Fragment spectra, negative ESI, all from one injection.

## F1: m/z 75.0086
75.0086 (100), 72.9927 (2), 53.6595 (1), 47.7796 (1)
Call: The ion is C2H3O3-. This scan alone may not settle the call. RT 377 s. Energy setting: 30.

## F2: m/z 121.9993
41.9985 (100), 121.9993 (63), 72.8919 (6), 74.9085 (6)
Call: Best ion formula, uncertain: C4N3O2-. This scan alone may not settle the call. RT 377 s. Energy setting: 30.

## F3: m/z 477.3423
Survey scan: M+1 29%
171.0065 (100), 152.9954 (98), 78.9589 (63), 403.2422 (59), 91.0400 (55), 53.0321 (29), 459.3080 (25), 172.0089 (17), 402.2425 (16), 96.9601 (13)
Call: Best ion formula, uncertain: C25H49O8-. This scan alone may not settle the call. RT 378 s. Energy setting: 30.

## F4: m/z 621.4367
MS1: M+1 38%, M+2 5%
113.0242 (100, C5H5O3-), 445.3681 (47, C29H49O3-), 175.0243 (31, C6H7O6-), 603.4041 (31), 116.9284 (24), 85.0293 (21, C4H5O2-), 163.0761 (18, C10H11O2-), 75.0086 (18, C2H3O3-), 99.0085 (15, C4H3O3-), 585.3984 (14)
Call: Best ion formula, uncertain: C36H61O8-. RT 381 s. Energy setting: 30.

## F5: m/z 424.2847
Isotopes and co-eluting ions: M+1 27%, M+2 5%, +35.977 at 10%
164.0714 (100, C9H10NO2-), 424.2849 (83, C27H38NO3- precursor), 91.0552 (18, C7H7-), 147.0448 (14, C9H7O2-), 383.3498 (7), 365.3405 (4), 380.2958 (4, C26H38NO-), 58.0297 (4), 288.2332 (4), 100.9330 (2)
Call: A weak lead: FA 18:3 amide of phenylalanine, C27H39NO3, [M-H]-. RT 381 s. Energy setting: 30.

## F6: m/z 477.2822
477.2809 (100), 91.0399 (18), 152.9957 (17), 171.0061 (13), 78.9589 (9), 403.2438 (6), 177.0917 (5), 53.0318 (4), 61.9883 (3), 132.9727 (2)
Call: The ion is C23H43NO7P-. What was isolated is the M+1 isotope of that ion. The spectrum may be mixed. RT 381 s. Energy setting: 30.

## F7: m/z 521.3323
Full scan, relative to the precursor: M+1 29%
101.0243 (100, C4H5O3-), 161.0452 (61, C6H9O5-), 113.0241 (45, C5H5O3-), 59.0138 (24, C2H3O2-), 521.3281 (22, C26H49O10- precursor), 57.9448 (20), 71.0139 (17, C3H3O2-), 73.0293 (14, C3H5O2-), 239.2381 (11, C16H31O-), 85.0292 (10, C4H5O2-)
Call: Best ion formula, uncertain: C26H49O10-. RT 381 s. Energy setting: 30.

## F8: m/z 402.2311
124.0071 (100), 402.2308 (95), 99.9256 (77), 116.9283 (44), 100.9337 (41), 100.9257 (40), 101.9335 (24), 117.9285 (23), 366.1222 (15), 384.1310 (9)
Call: Best ion formula, uncertain: C20H36NO5S-. This scan alone may not settle the call. Much of the strong signal is not assigned to this ion. The spectrum may be mixed. RT 382 s. Energy setting: 30.

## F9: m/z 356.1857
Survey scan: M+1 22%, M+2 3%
356.1857 (100, C21H26NO4- precursor), 194.0817 (7, C10H12NO3-), 149.0969 (1, C10H13O-), 74.0249 (1, C2H4NO2-)
Call: Best ion formula, uncertain: C21H26NO4-. RT 382 s. Energy setting: 30.

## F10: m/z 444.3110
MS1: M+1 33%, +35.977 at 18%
444.3109 (100, C27H42NO4- precursor), 180.0663 (91, C9H10NO3-), 400.3209 (25, C26H42NO2-), 163.0394 (6, C9H7O3-), 107.0500 (5, C7H7O-), 292.2635 (5, C19H34NO-), 360.1530 (4), 428.2171 (4), 180.0866 (4), 280.2635 (3)
Call: A weak lead: FA 18:1 amide of tyrosine, C27H43NO4, [M-H]-. RT 383 s. Energy setting: 30.

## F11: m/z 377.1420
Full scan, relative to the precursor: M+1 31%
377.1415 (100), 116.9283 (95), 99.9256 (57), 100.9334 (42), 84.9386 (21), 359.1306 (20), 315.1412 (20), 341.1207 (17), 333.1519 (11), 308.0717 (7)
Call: Precursor loses H2O to 359.1306, 2 H2O to 341.1207, CO2 to 333.1519. Formula: undetermined. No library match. RT 385 s. Energy setting: 30.

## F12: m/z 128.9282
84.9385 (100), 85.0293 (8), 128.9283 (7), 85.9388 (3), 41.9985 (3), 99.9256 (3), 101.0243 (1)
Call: Likely inorganic or metal-containing ion. RT 386 s. Energy setting: 30.

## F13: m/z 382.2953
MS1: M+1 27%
338.2692 (100, C20H36NO3-), 74.0247 (39, C2H4NO2-), 320.2580 (36, C20H34NO2-), 294.2791 (21, C19H36NO-), 118.0511 (3), 222.1580 (2), 320.3005 (2), 339.2734 (2), 80.0824 (2), 310.7990 (2)
Call: Probably FA 18:1 amide of threonine, C22H41NO4, as [M-H]-. RT 386 s. Energy setting: 30.

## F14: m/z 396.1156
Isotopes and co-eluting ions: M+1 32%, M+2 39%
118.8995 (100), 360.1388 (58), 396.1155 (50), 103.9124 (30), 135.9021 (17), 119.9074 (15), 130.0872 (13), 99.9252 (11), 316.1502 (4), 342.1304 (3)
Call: Precursor loses HCl to 360.1388. Formula: undetermined. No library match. RT 387 s. Energy setting: 30.

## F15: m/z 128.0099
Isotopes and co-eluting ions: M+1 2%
128.0098 (100, C3H2N3O3- precursor), 84.9385 (47), 41.9985 (40, CNO-), 85.0042 (13, C2HN2O2-), 85.0294 (2), 99.9258 (1)
Call: The ion is C3H2N3O3-. RT 387 s. Energy setting: 30.

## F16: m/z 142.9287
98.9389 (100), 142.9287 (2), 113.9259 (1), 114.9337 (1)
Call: Likely inorganic or metal-containing ion. This scan alone may not settle the call. RT 387 s. Energy setting: 30.

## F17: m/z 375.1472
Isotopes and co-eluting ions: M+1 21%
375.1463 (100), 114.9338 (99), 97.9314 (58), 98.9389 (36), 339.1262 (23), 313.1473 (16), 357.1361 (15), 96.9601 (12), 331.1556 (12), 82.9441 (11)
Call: Precursor loses H2O to 357.1361, 2 H2O to 339.1262. Formula: undetermined. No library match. RT 387 s. Energy setting: 30.

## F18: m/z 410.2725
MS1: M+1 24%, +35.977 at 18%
410.2723 (100, C23H40NO3S- precursor), 148.0434 (90, C5H10NO2S-), 362.2691 (44, C22H36NO3-), 318.2798 (18, C21H36NO-), 304.2632 (11, C20H34NO-), 366.2814 (4), 332.2606 (2), 292.2646 (2), 362.3284 (1), 261.2251 (1)
Call: Probably FA 18:2 amide of methionine, C23H41NO3S, as [M-H]-. RT 387 s. Energy setting: 30.

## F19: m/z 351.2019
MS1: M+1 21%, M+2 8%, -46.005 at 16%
305.1968 (100, C15H29O6-), 247.1184 (7, C11H19O6-), 96.9601 (4), 261.1348 (3), 316.0953 (2), 118.9305 (2), 216.0670 (2), 100.8596 (2)
Call: The ion is C16H31O8-. This scan alone may not settle the call. RT 388 s. Energy setting: 30.

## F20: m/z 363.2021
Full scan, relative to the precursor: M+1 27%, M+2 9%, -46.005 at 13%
317.1965 (100, C16H29O6-), 202.9296 (11), 186.9673 (4), 193.0395 (4)
Call: Best ion formula, uncertain: C17H31O8-. RT 388 s. Energy setting: 30.

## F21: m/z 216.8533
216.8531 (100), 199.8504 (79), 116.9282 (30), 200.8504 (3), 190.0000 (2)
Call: Likely inorganic or metal-containing ion. RT 389 s. Energy setting: 30.

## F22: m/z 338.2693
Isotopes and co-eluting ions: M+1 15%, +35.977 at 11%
74.0246 (100, C2H4NO2-), 338.2692 (83, C20H36NO3- precursor), 271.2277 (16, C16H31O3-), 294.2795 (6, C19H36NO-), 260.9425 (1)
Call: Likely formula C20H37NO3 ([M-H]-, ion C20H36NO3-). RT 391 s. Energy setting: 30.

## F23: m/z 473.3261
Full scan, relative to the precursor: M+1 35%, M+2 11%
429.3365 (100, C28H45O3-), 473.3283 (36, C29H45O5- precursor), 164.0713 (19), 411.3265 (7, C28H43O2-), 357.3164 (6, C25H41O-), 385.3483 (5), 109.0658 (4, C7H9O-), 430.3390 (4), 147.0453 (2), 91.0553 (2)
Call: Best ion formula, uncertain: C29H45O5-. RT 391 s. Energy setting: 30.

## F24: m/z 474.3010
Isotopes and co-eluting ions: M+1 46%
164.0713 (100, C9H10NO2-), 430.3407 (28), 147.0449 (14, C9H7O2-), 58.0297 (9, C2H4NO-), 91.0551 (6, C7H7-), 429.3348 (5), 417.2324 (4), 412.3291 (2), 165.0744 (2), 283.2412 (2)
Call: Probably FA 22:6 amide of phenylalanine, C31H41NO3, as [M-H]-. RT 391 s. Energy setting: 30.

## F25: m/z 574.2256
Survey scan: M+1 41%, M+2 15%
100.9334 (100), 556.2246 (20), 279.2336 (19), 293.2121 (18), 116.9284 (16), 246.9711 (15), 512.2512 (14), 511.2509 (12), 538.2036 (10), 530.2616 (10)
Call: Formula: undetermined. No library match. RT 392 s. Energy setting: 30.

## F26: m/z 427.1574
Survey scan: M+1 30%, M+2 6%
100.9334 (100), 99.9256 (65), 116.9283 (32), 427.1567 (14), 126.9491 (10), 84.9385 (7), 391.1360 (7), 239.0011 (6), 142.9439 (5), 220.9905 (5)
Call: Reads as iron adduct ion (FeC15H35N2O6S-). RT 393 s. Energy setting: 30.

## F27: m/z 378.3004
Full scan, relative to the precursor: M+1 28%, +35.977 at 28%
378.3001 (100, C23H40NO3- precursor), 116.0714 (95, C5H10NO2-), 334.3108 (10, C22H40NO-), 114.0923 (2)
Call: A weak lead: FA 18:2 amide of valine, C23H41NO3, [M-H]-. RT 393 s. Energy setting: 30.

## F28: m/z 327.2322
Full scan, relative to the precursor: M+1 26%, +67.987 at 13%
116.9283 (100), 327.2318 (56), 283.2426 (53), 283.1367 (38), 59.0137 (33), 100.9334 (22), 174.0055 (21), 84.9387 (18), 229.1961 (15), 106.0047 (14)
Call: The ion is C22H31O2-. RT 393 s. Energy setting: 30.

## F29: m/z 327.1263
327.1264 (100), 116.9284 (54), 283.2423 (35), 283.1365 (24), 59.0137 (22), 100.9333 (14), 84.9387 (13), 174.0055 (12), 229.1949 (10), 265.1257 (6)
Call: Reads as iron adduct ion (FeC15H27O4-). This scan alone may not settle the call. The spectrum may be mixed. RT 394 s. Energy setting: 30.

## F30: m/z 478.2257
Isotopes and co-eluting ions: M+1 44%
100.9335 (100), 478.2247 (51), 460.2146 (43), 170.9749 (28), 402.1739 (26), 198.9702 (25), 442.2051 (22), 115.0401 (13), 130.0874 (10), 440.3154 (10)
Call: Precursor loses H2O to 460.2146, 2 H2O to 442.2051. Formula: undetermined. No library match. RT 394 s. Energy setting: 30.

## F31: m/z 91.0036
44.9981 (100, CHO2-), 58.5891 (1), 71.7186 (1), 78.4142 (1)
Call: The ion is C2H3O4-. This scan alone may not settle the call. RT 394 s. Energy setting: 30.

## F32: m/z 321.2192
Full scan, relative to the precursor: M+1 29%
321.2190 (100, C16H34O4P- precursor), 78.9589 (10, O3P-), 209.0950 (9, C8H18O4P-), 236.8991 (1), 228.8604 (1)
Call: Tentatively Bis(2-ethylhexyl) phosphate, CCCCC(CC)COP(=O)(O)OCC(CC)CCCC or a related isomer (C16H35O4P, [M-H]-). Class: Organic phosphoric acids and derivatives. RT 395 s. Energy setting: 30.
Candidates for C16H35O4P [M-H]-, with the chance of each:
Bis(2-ethylhexyl) phosphate, CCCCC(CC)COP(=O)(O)OCC(CC)CCCC, p=0.36
dioctyl hydrogen phosphate, CCCCCCCCOP(=O)(O)OCCCCCCCC, p=0.08
hexadecyl dihydrogen phosphate, CCCCCCCCCCCCCCCCOP(=O)(O)O, p=0.05
something else, p=0.51

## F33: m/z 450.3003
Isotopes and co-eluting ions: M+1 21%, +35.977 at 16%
164.0713 (100, C9H10NO2-), 450.3006 (59, C29H40NO3- precursor), 147.0447 (16, C9H7O2-), 91.0552 (12, C7H7-), 58.0297 (10, C2H4NO-), 259.2429 (4), 406.3112 (2), 174.0929 (2), 50.0342 (2), 70.0300 (1)
Call: A weak lead: FA 20:4 amide of phenylalanine, C29H41NO3, [M-H]-. RT 397 s. Energy setting: 30.

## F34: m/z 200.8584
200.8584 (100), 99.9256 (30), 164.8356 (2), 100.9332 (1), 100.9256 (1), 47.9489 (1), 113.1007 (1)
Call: Likely inorganic or metal-containing ion. RT 398 s. Energy setting: 30.

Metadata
Organism or sample type: Mus musculus
Mass spectrometer: Thermo Orbitrap Exploris 120
Preparation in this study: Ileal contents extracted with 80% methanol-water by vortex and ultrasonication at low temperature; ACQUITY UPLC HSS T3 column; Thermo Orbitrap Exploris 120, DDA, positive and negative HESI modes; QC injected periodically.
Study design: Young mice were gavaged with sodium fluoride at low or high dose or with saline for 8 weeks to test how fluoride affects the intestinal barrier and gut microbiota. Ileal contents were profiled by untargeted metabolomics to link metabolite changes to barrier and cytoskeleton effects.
Dose: 12 mg/kg
Treatment: sodium fluoride (gavage)
Strain: C57BL/6J
Time: 8 weeks
Material: ileal contents
Extract: 80% methanol-water
Project: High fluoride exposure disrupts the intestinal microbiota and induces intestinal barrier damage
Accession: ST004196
